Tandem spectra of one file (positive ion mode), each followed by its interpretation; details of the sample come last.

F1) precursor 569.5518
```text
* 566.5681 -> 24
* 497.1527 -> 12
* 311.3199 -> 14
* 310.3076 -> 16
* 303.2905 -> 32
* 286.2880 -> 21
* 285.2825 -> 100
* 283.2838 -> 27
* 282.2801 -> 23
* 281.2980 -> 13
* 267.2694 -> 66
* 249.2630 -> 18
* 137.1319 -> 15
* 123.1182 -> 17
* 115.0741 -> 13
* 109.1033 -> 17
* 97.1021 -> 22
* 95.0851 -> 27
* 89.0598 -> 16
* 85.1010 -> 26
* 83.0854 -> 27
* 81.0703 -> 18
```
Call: Ion formula probably C36H73O4+. tR 472 s.

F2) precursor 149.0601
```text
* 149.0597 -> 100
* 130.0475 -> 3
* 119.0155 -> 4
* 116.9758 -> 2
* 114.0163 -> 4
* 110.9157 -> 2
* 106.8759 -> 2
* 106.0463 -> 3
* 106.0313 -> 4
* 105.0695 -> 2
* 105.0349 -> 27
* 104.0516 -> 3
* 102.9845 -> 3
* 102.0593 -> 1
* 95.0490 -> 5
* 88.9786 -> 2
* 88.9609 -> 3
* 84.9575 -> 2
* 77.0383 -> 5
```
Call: C9H9O2+; most likely C9H8O2 as [M+H]+. No structure assigned. tR 36 s.

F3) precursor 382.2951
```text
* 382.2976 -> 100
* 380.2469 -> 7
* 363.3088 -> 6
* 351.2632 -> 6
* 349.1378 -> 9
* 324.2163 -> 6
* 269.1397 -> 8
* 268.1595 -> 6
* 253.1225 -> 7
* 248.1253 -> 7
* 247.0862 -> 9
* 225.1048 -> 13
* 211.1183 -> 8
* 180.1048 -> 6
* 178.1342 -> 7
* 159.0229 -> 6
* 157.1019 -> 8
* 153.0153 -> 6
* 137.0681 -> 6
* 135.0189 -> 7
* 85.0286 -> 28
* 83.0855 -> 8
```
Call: Ion formula probably C22H40NO4+. A better scan would help confirm this. tR 250 s.

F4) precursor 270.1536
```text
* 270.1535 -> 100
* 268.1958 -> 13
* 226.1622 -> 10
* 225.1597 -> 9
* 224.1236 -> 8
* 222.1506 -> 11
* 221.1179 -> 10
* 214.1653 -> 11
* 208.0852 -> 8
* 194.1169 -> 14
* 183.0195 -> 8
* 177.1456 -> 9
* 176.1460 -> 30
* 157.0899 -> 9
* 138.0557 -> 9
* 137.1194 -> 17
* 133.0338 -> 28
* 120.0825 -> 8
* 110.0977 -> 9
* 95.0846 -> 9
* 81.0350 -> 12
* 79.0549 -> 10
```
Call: Losses from the precursor: CO2 to 226.1622, CH4S to 222.1506. By mass alone: 138.0557 C7H8NO2+. tR 293 s.

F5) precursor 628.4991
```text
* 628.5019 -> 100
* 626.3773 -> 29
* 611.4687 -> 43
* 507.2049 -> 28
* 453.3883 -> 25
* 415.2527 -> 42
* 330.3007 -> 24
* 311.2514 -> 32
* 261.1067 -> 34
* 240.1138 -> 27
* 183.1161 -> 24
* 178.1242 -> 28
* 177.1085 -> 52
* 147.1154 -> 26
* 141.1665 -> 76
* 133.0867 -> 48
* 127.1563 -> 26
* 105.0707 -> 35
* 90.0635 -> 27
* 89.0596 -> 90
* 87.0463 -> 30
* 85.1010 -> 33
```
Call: By mass alone: 89.0596 C4H9O2+, 85.1010 C6H13+. tR 393 s.

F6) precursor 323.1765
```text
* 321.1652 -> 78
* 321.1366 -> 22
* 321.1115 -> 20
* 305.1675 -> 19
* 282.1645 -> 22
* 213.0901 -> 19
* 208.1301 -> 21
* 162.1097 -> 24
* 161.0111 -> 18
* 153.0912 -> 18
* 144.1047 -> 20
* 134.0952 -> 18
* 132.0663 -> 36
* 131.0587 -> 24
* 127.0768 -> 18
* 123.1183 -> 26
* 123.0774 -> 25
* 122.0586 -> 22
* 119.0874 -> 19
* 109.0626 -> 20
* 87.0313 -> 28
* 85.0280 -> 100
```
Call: Ion formula probably C20H23N2O2+. Some main peaks are unassigned, so the spectrum may be mixed. tR 200 s.

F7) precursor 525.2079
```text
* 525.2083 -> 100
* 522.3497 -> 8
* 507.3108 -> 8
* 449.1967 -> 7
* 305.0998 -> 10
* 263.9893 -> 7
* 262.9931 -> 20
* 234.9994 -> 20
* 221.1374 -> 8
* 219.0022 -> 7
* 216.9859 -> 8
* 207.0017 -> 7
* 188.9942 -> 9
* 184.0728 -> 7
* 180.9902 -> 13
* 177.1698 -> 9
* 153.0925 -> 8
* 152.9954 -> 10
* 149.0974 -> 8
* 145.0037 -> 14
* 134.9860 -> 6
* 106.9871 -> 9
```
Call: Unassigned. tR 295 s.

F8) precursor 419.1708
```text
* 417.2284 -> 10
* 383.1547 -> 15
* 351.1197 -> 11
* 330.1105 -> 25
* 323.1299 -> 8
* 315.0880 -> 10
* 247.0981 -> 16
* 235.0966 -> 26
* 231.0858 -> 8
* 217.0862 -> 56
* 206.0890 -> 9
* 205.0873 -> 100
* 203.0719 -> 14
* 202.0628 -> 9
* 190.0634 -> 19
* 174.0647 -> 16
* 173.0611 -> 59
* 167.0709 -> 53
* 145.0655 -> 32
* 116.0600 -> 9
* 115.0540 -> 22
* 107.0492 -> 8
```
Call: Tentatively syringaresinol, COc1cc(C2OCC3C(c4cc(OC)c(O)c(OC)c4)OCC23)cc(OC)c1O (C22H26O8, [M+H]+). tR 192 s.

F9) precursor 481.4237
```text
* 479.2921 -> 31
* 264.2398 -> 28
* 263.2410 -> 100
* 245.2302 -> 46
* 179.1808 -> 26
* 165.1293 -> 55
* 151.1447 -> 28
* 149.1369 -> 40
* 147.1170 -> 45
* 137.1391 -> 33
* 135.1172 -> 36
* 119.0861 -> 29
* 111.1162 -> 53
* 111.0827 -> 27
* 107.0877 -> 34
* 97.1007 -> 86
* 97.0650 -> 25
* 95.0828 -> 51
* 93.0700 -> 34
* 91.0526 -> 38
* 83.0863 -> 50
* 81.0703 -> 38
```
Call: By mass alone: 147.1170 C11H15+, 135.1172 C10H15+, 119.0861 C9H11+, 97.1007 C7H13+, 97.0650 C6H9O+, 93.0700 C7H9+, 81.0703 C6H9+. tR 552 s.

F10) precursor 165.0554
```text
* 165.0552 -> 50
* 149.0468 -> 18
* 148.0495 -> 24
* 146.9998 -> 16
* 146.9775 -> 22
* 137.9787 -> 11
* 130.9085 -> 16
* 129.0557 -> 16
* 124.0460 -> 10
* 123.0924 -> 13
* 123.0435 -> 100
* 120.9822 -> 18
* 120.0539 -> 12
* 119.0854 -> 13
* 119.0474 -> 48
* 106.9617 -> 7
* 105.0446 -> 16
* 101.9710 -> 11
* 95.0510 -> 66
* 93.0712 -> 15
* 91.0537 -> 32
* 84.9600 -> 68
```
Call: The ion is C9H9O3+. Some main peaks are unassigned, so the spectrum may be mixed. tR 35 s.

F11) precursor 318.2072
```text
* 284.1700 -> 5
* 283.1697 -> 21 [C19H23O2+ loss of H2O + NH3]
* 251.0975 -> 3
* 233.0812 -> 4
* 231.0713 -> 7
* 189.1272 -> 8 [C13H17O+]
* 188.0779 -> 15
* 179.0717 -> 9
* 170.0670 -> 8
* 150.0616 -> 3
* 149.0580 -> 3
* 147.0844 -> 6
* 133.0671 -> 4
* 108.0512 -> 6
* 107.0495 -> 100 [C7H7O+]
```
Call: Tentatively Centrolobol, Oc1ccc(CCCCC(O)CCc2ccc(O)cc2)cc1 (C19H24O3, [M+NH4]+). tR 219 s.
Candidates for C19H24O3 [M+NH4]+, with the chance of each: Centrolobol, Oc1ccc(CCCCC(O)CCc2ccc(O)cc2)cc1, p=0.61; 4-[6-hydroxy-6-(4-hydroxyphenyl)-3-methylhexyl]phenol, CC(CCc1ccc(O)cc1)CCC(O)c1ccc(O)cc1, p=0.03; something else, p=0.36

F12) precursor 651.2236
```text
* 649.3865 -> 5
* 649.2650 -> 4
* 485.8115 -> 4
* 473.0557 -> 4
* 386.9916 -> 4
* 339.1170 -> 7
* 338.1107 -> 21
* 337.1674 -> 4
* 337.1080 -> 100 [C20H17O5+]
* 337.0303 -> 4
* 311.3081 -> 6
* 261.1079 -> 5
* 246.0726 -> 4
* 233.0010 -> 5
* 229.1085 -> 5
* 221.1419 -> 5
* 205.1133 -> 4
* 189.9770 -> 4
* 169.0873 -> 7
* 159.0877 -> 5
* 87.0419 -> 4
* 81.0693 -> 5 [C6H9+]
```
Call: Ion formula probably C36H36NaO10+. A better scan would help confirm this. tR 468 s.

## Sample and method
Species: Homo sapiens
Instrument: maXis
Material: stool
Extract: ethanol extraction
Recent antibiotic use: <1 week
Clinical group: rotavirus vaccine non-responder
Data set: CMI - UVA Fecal Metabolomics 10.11.2018
